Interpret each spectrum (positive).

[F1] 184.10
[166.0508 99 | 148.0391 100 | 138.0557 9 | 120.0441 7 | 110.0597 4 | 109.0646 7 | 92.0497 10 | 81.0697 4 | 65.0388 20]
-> No annotation. It comes off at 302 s.

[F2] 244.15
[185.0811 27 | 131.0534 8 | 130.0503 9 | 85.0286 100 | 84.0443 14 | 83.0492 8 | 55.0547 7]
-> Small ions: 55.0547 C4H7+. It comes off at 302 s.

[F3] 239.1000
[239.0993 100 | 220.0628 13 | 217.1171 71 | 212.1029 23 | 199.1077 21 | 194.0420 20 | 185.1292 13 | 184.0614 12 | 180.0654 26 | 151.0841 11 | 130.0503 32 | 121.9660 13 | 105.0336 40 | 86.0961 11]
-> Small ions: 86.0961 C5H12N+. Often a marker: 86.0961 (leucine or isoleucine immonium); isomers are possible. It comes off at 301 s.

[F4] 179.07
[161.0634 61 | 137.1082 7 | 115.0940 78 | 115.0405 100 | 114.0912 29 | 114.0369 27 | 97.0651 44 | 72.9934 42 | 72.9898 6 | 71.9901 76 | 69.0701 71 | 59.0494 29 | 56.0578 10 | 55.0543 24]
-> Small ions: 114.0912 C6H12NO+, 97.0651 C6H9O+, 69.0701 C5H9+, 59.0494 C3H7O+, 55.0543 C4H7+. It comes off at 304 s.

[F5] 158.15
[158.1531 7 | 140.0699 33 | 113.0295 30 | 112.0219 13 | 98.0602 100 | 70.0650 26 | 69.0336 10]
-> Not annotated. It comes off at 305 s.

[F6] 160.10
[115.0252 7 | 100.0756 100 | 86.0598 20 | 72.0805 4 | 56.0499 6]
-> No annotation. It comes off at 303 s.

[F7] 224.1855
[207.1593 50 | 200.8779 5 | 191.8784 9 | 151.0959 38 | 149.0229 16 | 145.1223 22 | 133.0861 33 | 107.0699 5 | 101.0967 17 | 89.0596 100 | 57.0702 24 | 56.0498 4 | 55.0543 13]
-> Small ions: 107.0699 C4H11O3+. It comes off at 301 s.

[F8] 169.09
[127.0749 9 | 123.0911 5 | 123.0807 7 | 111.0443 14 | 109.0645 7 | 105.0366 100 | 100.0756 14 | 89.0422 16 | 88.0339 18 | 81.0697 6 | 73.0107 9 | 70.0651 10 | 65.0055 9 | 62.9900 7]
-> Not annotated. It comes off at 302 s.

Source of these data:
Species: Homo sapiens
MS platform: Q Exactive
Preparation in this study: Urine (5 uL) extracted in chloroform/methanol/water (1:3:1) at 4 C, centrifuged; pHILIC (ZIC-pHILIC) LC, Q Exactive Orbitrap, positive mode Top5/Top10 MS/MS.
Method: pHILIC, Q Exactive, positive mode MS/MS
Extract: chloroform/methanol/water (1:3:1)
Smoking: ExSmoker
Clinical group: resistant hypertension patients
Material: urine
Title: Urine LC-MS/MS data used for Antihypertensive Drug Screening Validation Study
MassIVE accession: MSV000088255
